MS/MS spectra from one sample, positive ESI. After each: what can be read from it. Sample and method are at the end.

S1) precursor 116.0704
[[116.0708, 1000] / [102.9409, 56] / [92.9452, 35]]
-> Ion formula probably C5H10NO2+. RT 12.5 min.

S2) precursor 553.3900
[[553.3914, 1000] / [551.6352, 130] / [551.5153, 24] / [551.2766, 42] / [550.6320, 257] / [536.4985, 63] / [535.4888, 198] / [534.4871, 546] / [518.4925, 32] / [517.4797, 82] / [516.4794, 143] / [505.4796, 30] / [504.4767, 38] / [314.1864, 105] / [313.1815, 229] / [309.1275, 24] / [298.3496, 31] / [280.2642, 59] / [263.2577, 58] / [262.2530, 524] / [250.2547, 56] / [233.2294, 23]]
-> The ion is C30H58NaO5S+. Another ion of the same compound would help confirm this. Much of the strong signal is not assigned to this ion. RT 12.6 min.

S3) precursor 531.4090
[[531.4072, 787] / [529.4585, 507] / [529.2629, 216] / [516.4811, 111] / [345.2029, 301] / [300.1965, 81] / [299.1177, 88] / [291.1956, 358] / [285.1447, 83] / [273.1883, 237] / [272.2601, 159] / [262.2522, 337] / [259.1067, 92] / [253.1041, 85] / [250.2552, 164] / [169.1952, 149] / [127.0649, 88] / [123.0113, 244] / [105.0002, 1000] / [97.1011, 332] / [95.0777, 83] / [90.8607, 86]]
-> Tentatively CCCCCCCCCCCCOC(=O)CCSCCC(=O)OCCCCCCC(O)CCCCC or a related isomer (C30H58O5S, [M+H]+). Class: Carboxylic acids and derivatives. RT 12.6 min.
Chance of each structure for C30H58O5S [M+H]+: Didodecyl 3,3'-sulphinylbispropionate, CCCCCCCCCCCCOC(=O)CC[S+]([O-])CCC(=O)OCCCCCCCCCCCC 19%; CCCCCCCCCCCCOC(=O)CCSCCC(=O)OCCCCCCC(O)CCCCC 4%; other 77%
Peaks: 97.1011: C7H13+; 105.0002: C3H5O2S+; 123.0113: C3H7O3S+; 169.1952: C12H25+; 273.1883: C15H29O2S+; 291.1956: C18H27O3+; 531.4072: precursor

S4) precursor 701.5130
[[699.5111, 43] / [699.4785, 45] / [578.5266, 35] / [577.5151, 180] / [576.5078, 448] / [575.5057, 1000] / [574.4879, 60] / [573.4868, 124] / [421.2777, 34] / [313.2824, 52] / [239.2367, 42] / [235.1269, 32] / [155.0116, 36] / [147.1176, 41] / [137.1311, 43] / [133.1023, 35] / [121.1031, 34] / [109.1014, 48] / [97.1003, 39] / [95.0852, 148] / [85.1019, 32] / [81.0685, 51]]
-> The ion is C39H74O8P+. This scan alone may not settle the call. RT 12.6 min.

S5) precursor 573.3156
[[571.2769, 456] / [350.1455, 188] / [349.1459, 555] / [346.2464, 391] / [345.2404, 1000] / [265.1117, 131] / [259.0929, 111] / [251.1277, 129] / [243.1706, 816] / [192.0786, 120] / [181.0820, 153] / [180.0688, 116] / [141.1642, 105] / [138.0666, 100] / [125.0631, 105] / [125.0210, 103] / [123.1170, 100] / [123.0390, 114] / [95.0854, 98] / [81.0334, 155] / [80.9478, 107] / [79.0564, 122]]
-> Low-mass fragments fit 141.1642 C10H21+, 123.1170 C9H15+, 95.0854 C7H11+, 81.0334 C5H5O+. RT 12.6 min.

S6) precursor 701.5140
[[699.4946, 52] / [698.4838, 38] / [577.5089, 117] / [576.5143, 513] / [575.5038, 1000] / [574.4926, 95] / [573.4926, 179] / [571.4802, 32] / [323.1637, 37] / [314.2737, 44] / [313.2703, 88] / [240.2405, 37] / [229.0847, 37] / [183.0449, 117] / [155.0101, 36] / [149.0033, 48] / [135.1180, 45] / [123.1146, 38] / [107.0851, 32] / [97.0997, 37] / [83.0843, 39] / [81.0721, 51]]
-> Ion C39H74O8P+, likely [M+H]+ of C39H73O8P; structure open. Class: Glycerophospholipids. This scan alone may not settle the call. RT 12.6 min.
Chance of each structure for C39H73O8P [M+H]+: 1-palmitoyl-2-linoleoyl-glycero-3-phosphoethanol, CCCCCC=CCC=CCCCCCCCC(=O)OC(COC(=O)CCCCCCCCCCCCCCC)COP(=O)(O)OCC 12%; CCCCCCCC=CCCCCCCCC(=O)OCC(COP(=O)(O)OCC)OC(=O)CCCCCCCC=CCCCCCCC 5%; CCCCCCC=CCCCCCCCC(=O)OCC(COP(=O)(O)OCC)OC(=O)CCCCCCCC=CCCCCCCCC 4%; CCCCCC=CCCCCCCCC(=O)OCC(COP(=O)(O)OCC)OC(=O)CCCCCCCC=CCCCCCCCCC 4%; CCCCC=CCC=CCCCCCCCC(=O)OC(COC(=O)CCCCCCCCCCCCCCCC)COP(=O)(O)OCC 3%; other 72%
Peaks: 575.5038: C37H67O4+

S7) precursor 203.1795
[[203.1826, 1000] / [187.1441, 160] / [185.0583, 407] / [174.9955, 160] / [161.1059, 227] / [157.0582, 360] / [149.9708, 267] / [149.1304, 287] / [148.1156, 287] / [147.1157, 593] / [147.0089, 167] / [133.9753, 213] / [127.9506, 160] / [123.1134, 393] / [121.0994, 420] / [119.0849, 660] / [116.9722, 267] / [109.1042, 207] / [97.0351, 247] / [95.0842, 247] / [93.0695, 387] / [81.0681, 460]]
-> Losses from the precursor: C4H8 to 147.1157. Low-mass fragments fit 119.0849 C9H11+, 93.0695 C7H9+. RT 12.6 min.

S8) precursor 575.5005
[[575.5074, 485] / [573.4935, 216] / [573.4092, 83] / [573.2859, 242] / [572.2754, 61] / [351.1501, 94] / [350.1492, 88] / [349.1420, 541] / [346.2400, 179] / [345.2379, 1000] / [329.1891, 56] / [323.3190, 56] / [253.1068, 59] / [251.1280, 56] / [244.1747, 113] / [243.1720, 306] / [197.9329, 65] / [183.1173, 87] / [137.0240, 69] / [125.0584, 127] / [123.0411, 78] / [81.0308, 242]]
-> Ion formula probably C37H67O4+. This scan alone may not settle the call. Much of the strong signal is not assigned to this ion. RT 12.6 min.

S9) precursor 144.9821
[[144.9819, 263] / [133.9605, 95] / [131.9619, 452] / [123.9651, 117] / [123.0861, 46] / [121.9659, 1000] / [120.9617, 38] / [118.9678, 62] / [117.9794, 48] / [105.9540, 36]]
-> Reads as inorganic or metal-containing ion. RT 12.6 min.

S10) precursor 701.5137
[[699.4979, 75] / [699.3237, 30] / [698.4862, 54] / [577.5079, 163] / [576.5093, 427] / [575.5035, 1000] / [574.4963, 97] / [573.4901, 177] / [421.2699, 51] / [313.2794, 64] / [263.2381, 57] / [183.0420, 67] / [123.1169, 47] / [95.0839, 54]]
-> Tentatively 1-palmitoyl-2-linoleoyl-glycero-3-phosphoethanol, CCCCCC=CCC=CCCCCCCCC(=O)OC(COC(=O)CCCCCCCCCCCCCCC)COP(=O)(O)OCC or a related isomer (C39H73O8P, [M+H]+). Class: Glycerophospholipids. RT 12.6 min.
Chance of each structure for C39H73O8P [M+H]+: 1-palmitoyl-2-linoleoyl-glycero-3-phosphoethanol, CCCCCC=CCC=CCCCCCCCC(=O)OC(COC(=O)CCCCCCCCCCCCCCC)COP(=O)(O)OCC 54%; CCCCCC=CCC=CCCCCCCCC(=O)OCC(COP(=O)(O)OCC)OC(=O)CCCCCCCCCCCCCCC 13%; CCCCCC=CCC=CCCCCCCCC(=O)OC(COC(=O)C(C)CCCCCCCCCCCCC)COP(=O)(O)OCC 3%; other 30%
Peaks: 123.1169: C9H15+; 183.0420: C5H12O5P+; 421.2699: C21H42O6P+; 575.5035: C37H67O4+

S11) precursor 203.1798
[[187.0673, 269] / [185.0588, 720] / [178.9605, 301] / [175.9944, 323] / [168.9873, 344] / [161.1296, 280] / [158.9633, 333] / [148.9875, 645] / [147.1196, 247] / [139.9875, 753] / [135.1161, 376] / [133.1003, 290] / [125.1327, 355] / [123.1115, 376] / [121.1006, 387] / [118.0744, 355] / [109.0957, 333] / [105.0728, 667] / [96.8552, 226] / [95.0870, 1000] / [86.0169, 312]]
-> Losses from the precursor: C5H8 to 135.1161, C6H6 to 125.1327. Low-mass fragments fit 135.1161 C10H15+, 133.1003 C10H13+, 125.1327 C9H17+, 121.1006 C9H13+. RT 12.6 min.

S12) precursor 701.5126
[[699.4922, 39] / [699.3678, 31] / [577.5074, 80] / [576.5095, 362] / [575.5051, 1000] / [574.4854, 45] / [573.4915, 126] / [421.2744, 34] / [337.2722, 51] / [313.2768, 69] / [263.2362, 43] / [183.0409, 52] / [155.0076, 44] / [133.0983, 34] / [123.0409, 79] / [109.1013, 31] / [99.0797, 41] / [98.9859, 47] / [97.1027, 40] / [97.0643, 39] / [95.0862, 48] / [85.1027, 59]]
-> Tentatively 1-palmitoyl-2-linoleoyl-glycero-3-phosphoethanol, CCCCCC=CCC=CCCCCCCCC(=O)OC(COC(=O)CCCCCCCCCCCCCCC)COP(=O)(O)OCC or a related isomer (C39H73O8P, [M+H]+). Class: Glycerophospholipids. RT 12.6 min.
Chance of each structure for C39H73O8P [M+H]+: 1-palmitoyl-2-linoleoyl-glycero-3-phosphoethanol, CCCCCC=CCC=CCCCCCCCC(=O)OC(COC(=O)CCCCCCCCCCCCCCC)COP(=O)(O)OCC 53%; CCCCCC=CCC=CCCCCCCCC(=O)OCC(COP(=O)(O)OCC)OC(=O)CCCCCCCCCCCCCCC 13%; CCCCCC=CCC=CCCCCCCCC(=O)OC(COC(=O)C(C)CCCCCCCCCCCCC)COP(=O)(O)OCC 3%; other 31%
Peaks: 95.0862: C7H11+; 99.0797: C6H11O+; 183.0409: C5H12O5P+; 263.2362: C18H31O+; 337.2722: C21H37O3+; 575.5051: C37H67O4+

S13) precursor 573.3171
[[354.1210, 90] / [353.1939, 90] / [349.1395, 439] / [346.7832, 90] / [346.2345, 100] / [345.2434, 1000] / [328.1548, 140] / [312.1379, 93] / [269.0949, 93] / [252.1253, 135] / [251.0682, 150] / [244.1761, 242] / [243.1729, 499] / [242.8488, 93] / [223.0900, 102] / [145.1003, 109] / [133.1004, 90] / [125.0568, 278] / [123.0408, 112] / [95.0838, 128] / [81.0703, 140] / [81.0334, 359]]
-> Low-mass fragments fit 145.1003 C11H13+, 133.1004 C10H13+, 81.0703 C6H9+, 81.0334 C5H5O+. RT 12.6 min.

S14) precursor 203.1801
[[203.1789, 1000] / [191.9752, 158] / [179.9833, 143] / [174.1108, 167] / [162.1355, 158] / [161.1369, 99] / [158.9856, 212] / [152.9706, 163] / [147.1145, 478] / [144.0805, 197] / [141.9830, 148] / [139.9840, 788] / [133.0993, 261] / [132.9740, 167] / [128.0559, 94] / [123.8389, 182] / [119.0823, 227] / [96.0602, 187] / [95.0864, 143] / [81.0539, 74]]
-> Ion formula probably C15H23+. This scan alone may not settle the call. Much of the strong signal is not assigned to this ion. RT 12.6 min.

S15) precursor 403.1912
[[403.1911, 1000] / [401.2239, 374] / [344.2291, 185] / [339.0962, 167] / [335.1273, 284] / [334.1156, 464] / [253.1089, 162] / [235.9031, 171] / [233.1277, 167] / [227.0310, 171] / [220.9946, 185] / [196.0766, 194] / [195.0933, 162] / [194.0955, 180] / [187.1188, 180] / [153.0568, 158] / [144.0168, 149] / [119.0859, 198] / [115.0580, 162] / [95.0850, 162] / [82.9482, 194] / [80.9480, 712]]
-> Losses from the precursor: C5H8 to 335.1273. Low-mass fragments fit 119.0859 C9H11+, 95.0850 C7H11+. RT 12.6 min.

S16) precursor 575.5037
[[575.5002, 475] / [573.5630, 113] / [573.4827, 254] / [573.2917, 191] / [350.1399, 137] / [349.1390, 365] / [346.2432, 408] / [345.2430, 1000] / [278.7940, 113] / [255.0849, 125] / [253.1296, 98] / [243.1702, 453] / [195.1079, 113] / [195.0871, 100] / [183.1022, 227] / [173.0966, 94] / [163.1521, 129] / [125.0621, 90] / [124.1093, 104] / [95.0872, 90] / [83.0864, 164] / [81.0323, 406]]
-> Ion formula probably C37H67O4+. This scan alone may not settle the call. Much of the strong signal is not assigned to this ion. RT 12.6 min.

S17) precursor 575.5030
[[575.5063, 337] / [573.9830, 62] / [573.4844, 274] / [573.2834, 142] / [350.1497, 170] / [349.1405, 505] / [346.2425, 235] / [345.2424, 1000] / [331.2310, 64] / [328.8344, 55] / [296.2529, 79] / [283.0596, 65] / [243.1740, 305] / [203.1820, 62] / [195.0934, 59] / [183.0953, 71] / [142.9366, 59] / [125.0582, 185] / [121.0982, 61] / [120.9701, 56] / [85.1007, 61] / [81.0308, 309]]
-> Ion formula probably C37H67O4+. This scan alone may not settle the call. Much of the strong signal is not assigned to this ion. RT 12.7 min.

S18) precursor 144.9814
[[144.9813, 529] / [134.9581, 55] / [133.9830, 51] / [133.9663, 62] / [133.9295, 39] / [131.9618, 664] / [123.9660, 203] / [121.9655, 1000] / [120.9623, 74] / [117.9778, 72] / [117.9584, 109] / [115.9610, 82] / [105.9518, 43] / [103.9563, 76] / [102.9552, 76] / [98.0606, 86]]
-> Reads as inorganic or metal-containing ion. RT 12.7 min.

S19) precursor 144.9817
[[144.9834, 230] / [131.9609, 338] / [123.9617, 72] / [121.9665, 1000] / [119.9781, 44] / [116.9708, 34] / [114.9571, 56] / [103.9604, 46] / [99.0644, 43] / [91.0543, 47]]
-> Reads as inorganic or metal-containing ion. RT 12.7 min.

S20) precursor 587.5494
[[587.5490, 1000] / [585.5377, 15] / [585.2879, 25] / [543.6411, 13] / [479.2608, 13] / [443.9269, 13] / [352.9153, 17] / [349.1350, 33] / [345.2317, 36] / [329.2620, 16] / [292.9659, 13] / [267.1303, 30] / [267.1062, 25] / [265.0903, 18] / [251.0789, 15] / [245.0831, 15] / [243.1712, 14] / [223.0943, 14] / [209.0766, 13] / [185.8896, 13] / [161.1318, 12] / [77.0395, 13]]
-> Ion formula probably C36H72N2NaO2+. Another ion of the same compound would help confirm this. RT 12.7 min.

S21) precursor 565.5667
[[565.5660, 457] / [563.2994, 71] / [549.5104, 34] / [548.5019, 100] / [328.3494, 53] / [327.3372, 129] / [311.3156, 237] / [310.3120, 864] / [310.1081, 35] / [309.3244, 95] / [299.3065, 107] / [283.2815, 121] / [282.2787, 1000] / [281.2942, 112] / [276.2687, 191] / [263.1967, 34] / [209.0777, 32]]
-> Ion C36H73N2O2+, likely [M+H]+ of C36H72N2O2; structure open. This scan alone may not settle the call. RT 12.7 min.
Chance of each structure for C36H72N2O2 [M+H]+: N-[2-(hexadecanoylamino)ethyl]octadecanamide, CCCCCCCCCCCCCCCCCC(=O)NCCNC(=O)CCCCCCCCCCCCCCC 27%; N-[4-(hexadecanoylamino)butyl]hexadecanamide, CCCCCCCCCCCCCCCC(=O)NCCCCNC(=O)CCCCCCCCCCCCCCC 14%; other 59%
Peaks: 276.2687: C19H34N+; 281.2942: C18H37N2+; 282.2787: C18H36NO+; 299.3065: C18H39N2O+; 327.3372: C20H43N2O+; 565.5660: precursor

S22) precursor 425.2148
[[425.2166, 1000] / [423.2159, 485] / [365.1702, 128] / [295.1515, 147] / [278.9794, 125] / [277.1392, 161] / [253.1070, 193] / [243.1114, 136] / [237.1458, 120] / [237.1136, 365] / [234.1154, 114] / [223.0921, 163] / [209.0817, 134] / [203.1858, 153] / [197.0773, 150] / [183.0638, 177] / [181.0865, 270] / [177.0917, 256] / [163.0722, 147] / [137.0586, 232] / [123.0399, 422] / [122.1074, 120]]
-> Unknown. RT 12.7 min.

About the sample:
Source: Citrus sinensis
Mass spectrometer: maXis 4G
Preparation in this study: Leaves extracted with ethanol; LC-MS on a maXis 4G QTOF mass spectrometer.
Extract: ethanol
Material: leaf
Method: maXis 4G LC-MS
Title: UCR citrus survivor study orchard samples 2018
